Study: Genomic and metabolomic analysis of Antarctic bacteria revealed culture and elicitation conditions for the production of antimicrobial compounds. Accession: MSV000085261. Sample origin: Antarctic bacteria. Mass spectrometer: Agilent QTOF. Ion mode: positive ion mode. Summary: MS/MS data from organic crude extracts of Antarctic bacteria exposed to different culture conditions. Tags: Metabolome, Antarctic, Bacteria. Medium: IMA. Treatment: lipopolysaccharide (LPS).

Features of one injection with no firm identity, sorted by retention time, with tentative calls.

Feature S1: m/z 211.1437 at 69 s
strong (>30%): 70.0649 [C4H8N+]
medium (5-30%): 51.0220 [C4H3+] 52.0255 68.0491 [C4H6N+] 71.0678 77.0383 [C6H5+]
weak (<5%): 53.0383 56.0466 57.0184 65.0387
Interpretation: [M+H]+ of C11H18N2O2; a weak lead is Cyclo(proline-leucine), CC(C)CC1NC(=O)C2CCCN2C1=O or something close to it. (p = 0.52).
Candidates for C11H18N2O2 [M+H]+, with the chance of each: Cyclo(proline-leucine), CC(C)CC1NC(=O)C2CCCN2C1=O (0.52) | other (0.48)

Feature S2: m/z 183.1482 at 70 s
strong (>30%): 63.0223 [C5H3+] 64.0309 65.0371 [C5H5+] 75.0211 89.0392 [C7H5+] 141.0504
medium (5-30%): 51.0214 [C4H3+] 54.0325 [C3H4N+] 71.0672 73.0840 80.0454 87.0233 113.0360 115.0604 116.0556 140.0456 154.0566 168.0813
Interpretation: Ion C10H19N2O+, likely [M+H]+ of C10H18N2O; structure open. This scan alone may not settle the call. (p = 0.75)

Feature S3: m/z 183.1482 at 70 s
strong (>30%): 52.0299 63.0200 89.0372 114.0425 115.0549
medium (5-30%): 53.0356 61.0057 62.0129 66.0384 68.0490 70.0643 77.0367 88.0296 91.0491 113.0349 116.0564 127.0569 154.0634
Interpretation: Tentative composition C10H19N2O+. This scan alone may not settle the call. Some main peaks are unassigned, so the spectrum may be mixed.

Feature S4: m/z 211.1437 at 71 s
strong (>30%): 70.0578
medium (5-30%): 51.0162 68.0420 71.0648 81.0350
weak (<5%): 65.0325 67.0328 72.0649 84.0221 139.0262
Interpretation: Ion formula C11H19N2O2+; adduct and structure open. This scan alone may not settle the call. Some main peaks are unassigned, so the spectrum may be mixed.

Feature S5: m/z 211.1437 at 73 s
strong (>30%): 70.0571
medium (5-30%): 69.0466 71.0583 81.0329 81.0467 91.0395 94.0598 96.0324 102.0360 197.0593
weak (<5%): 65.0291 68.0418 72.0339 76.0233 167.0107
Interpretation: Tentative composition C11H19N2O2+. This scan alone may not settle the call. Some main peaks are unassigned, so the spectrum may be mixed.

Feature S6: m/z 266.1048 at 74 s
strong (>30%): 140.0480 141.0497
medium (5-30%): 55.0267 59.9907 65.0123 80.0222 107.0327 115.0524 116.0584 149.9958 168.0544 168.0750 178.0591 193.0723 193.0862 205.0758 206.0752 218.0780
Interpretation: Formula: undetermined. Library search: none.

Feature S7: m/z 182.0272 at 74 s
strong (>30%): 50.0140 51.0215 [C4H3+] 56.9782 [C2HS+] 57.9879 58.9932 [C2H3S+]
medium (5-30%): 53.0386 [C4H5+] 59.9819 59.9988 68.0494 [C4H6N+] 78.0326 [C5H4N+] 79.0407 80.0470 86.0054 [C3H4NS+] 88.0270 89.0350 98.0075 112.0279 123.0134
Interpretation: Tentative composition C8H8NO2S+. This scan alone may not settle the call. (p = 0.72)

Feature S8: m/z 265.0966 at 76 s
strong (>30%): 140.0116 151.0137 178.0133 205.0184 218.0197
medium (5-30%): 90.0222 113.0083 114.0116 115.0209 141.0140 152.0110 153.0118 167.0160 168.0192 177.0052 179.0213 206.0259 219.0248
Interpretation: Tentative composition C16H13N2O2+. This scan alone may not settle the call. Some main peaks are unassigned, so the spectrum may be mixed.

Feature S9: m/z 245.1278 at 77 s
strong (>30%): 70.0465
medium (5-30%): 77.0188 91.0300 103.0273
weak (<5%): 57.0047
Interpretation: Tentative composition C14H17N2O2+. This scan alone may not settle the call. Some main peaks are unassigned, so the spectrum may be mixed.

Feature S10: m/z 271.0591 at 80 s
strong (>30%): 51.0231 [C4H3+] 65.0394 [C5H5+] 77.0368 [C6H5+] 91.0529 [C7H7+] 115.0531 [C9H7+]
medium (5-30%): 55.0180 [C3H3O+] 63.0206 66.0456 68.9956 [C3HO2+] 78.0444 79.0168 [C5H3O+] 89.0381 [C7H5+] 116.0533 139.0555 140.0594 141.0724 150.0493 168.0534
Interpretation: Ion formula C15H11O5+; adduct and structure open. This scan alone may not settle the call. (p = 0.96)

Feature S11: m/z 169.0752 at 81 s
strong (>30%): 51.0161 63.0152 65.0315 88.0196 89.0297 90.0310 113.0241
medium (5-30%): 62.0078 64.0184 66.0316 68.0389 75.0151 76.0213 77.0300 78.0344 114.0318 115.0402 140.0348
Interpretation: Ion formula C11H9N2+; adduct and structure open. This scan alone may not settle the call. Some main peaks are unassigned, so the spectrum may be mixed.

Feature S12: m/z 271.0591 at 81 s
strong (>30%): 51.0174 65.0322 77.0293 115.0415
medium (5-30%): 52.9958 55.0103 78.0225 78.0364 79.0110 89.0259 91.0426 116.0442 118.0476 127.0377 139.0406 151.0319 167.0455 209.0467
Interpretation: Ion formula C15H11O5+; adduct and structure open. This scan alone may not settle the call. Some main peaks are unassigned, so the spectrum may be mixed.

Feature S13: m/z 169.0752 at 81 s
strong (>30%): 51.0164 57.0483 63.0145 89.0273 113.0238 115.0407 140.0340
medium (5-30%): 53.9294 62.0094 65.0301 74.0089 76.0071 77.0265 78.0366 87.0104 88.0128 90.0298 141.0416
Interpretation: Ion formula C11H9N2+; adduct and structure open. This scan alone may not settle the call. Some main peaks are unassigned, so the spectrum may be mixed.

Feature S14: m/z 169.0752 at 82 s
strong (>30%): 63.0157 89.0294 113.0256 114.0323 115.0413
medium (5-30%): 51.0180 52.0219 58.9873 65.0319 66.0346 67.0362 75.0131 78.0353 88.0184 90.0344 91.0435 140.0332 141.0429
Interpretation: Ion formula C11H9N2+; adduct and structure open. This scan alone may not settle the call. Some main peaks are unassigned, so the spectrum may be mixed.

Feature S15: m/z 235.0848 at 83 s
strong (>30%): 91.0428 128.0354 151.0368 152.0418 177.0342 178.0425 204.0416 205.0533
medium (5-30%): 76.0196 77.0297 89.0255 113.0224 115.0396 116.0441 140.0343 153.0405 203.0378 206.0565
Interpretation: Tentative composition C15H11N2O+. This scan alone may not settle the call. Some main peaks are unassigned, so the spectrum may be mixed.

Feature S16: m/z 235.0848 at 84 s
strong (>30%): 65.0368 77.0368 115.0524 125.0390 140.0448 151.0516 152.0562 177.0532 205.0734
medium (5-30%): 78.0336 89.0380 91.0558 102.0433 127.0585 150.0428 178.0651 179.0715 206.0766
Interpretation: Ion C15H11N2O+, likely [M+H]+ of C15H10N2O; structure open. Some main peaks are unassigned, so the spectrum may be mixed.

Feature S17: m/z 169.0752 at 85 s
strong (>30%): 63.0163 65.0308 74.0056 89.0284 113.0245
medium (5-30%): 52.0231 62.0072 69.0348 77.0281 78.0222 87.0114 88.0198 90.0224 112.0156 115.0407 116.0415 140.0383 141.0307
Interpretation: Ion formula C11H9N2+; adduct and structure open. This scan alone may not settle the call. Some main peaks are unassigned, so the spectrum may be mixed.

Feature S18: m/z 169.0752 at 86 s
strong (>30%): 63.0227 [C5H3+] 65.0375 [C5H5+] 89.0383 [C7H5+] 115.0539 [C9H7+]
medium (5-30%): 50.0139 51.0227 [C4H3+] 52.0293 62.0130 66.0411 74.0132 76.0278 77.0374 [C6H5+] 87.0239 88.0301 90.0424 113.0393 [C9H5+] 114.0463 140.0484 [C10H6N+]
Interpretation: Tentatively Norharman, c1ccc2c(c1)[nH]c1cnccc12 (C11H8N2, [M+H]+). (p = 0.53).
Candidates for C11H8N2 [M+H]+, with the chance of each: Norharman, c1ccc2c(c1)[nH]c1cnccc12 (0.53) | C1=Cc2c[nH]c3cccc(c23)C=N1 (0.04) | other (0.43)

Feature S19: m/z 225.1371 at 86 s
strong (>30%): 115.0510 127.0522 [C10H7+] 128.0495 [C9H6N+] 154.0661 [C11H8N+] 155.0674
medium (5-30%): 76.0280 77.0372 [C6H5+] 80.0506 [C5H6N+] 102.0357 102.0448 114.0383 114.9602 126.0418 129.0663 140.0498 [C10H6N+] 156.0713 179.0621 181.0711
Interpretation: Ion C15H17N2+, likely [M+H]+ of C15H16N2; structure open. This scan alone may not settle the call. (p = 0.81).
Candidates for C15H16N2 [M+H]+, with the chance of each: 1-butyl-9H-pyrido[3,4-b]indole, CCCCc1nccc2c1[nH]c1ccccc12 (0.16) | Marinoquinoline B, CC(C)Cc1nc2ccccc2c2cc[nH]c12 (0.08) | 1-(2-methylpropyl)-9H-pyrido[3,4-b]indole, CC(C)Cc1nccc2c1[nH]c1ccccc12 (0.04) | other (0.72)

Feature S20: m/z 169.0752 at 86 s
strong (>30%): 63.0213 [C5H3+] 89.0377 [C7H5+]
medium (5-30%): 53.0368 [C4H5+] 61.0054 62.0131 64.0284 65.0387 [C5H5+] 66.0321 [C4H4N+] 74.0207 75.0214 76.0279 87.0210 88.0264 90.0450 113.0381 [C9H5+] 114.0428 115.0497 141.0482
Interpretation: Tentatively Norharman, c1ccc2c(c1)[nH]c1cnccc12 (C11H8N2, [M+H]+). (p = 0.52).
Candidates for C11H8N2 [M+H]+, with the chance of each: Norharman, c1ccc2c(c1)[nH]c1cnccc12 (0.52) | C1=Cc2c[nH]c3cccc(c23)C=N1 (0.04) | other (0.44)

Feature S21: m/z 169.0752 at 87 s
strong (>30%): 63.0223 [C5H3+] 87.0218 88.0271 89.0374 [C7H5+] 115.0533 [C9H7+]
medium (5-30%): 51.0220 [C4H3+] 65.0365 74.0149 77.0352 78.0426 90.0418 91.0542 [C7H7+] 113.0354 114.0418 126.0442 139.0459 140.0471 141.0506
Interpretation: Ion C11H9N2+, likely [M+H]+ of C11H8N2; structure open. This scan alone may not settle the call. (p = 0.93).
Candidates for C11H8N2 [M+H]+, with the chance of each: Norharman, c1ccc2c(c1)[nH]c1cnccc12 (0.18) | C1=Cc2c[nH]c3cccc(c23)C=N1 (0.07) | other (0.75)

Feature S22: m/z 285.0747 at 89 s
strong (>30%): 55.0176 [C3H3O+] 65.0394 [C5H5+] 89.0373 [C7H5+] 91.0527 [C7H7+] 115.0520 118.0403 127.0508 128.0590 168.0551
medium (5-30%): 68.0230 78.0460 79.0190 [C5H3O+] 90.0429 96.0181 116.0528 139.0584 140.0596 157.0618
Interpretation: Ion C16H13O5+, likely [M+H]+ of C16H12O5; structure open. This scan alone may not settle the call. (p = 0.82).
Candidates for C16H12O5 [M+H]+, with the chance of each: Glycitein, COc1cc2c(=O)c(-c3ccc(O)cc3)coc2cc1O (0.06) | 2,4,6-tris(prop-2-ynoxy)benzoic acid, C#CCOc1cc(OCC#C)c(C(=O)O)c(OCC#C)c1 (0.05) | (2,5-dioxo-7,8-dihydro-6H-chromen-3-yl) benzoate, O=C(Oc1cc2c(oc1=O)CCCC2=O)c1ccccc1 (0.03) | other (0.86)

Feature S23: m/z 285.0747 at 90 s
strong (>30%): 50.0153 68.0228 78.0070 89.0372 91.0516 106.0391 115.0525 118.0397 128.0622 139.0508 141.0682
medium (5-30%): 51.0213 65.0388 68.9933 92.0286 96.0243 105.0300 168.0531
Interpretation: Ion formula C16H13O5+; adduct and structure open. This scan alone may not settle the call. Some main peaks are unassigned, so the spectrum may be mixed.

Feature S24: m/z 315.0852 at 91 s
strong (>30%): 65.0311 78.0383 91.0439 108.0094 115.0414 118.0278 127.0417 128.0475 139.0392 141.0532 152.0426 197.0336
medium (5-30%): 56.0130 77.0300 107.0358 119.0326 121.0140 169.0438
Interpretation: Ion formula C17H15O6+; adduct and structure open. This scan alone may not settle the call. Some main peaks are unassigned, so the spectrum may be mixed.

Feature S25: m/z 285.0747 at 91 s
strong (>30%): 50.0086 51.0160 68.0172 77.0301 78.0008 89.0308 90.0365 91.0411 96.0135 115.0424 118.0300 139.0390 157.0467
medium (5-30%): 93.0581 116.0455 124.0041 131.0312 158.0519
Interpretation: Ion formula C16H13O5+; adduct and structure open. This scan alone may not settle the call. Some main peaks are unassigned, so the spectrum may be mixed.
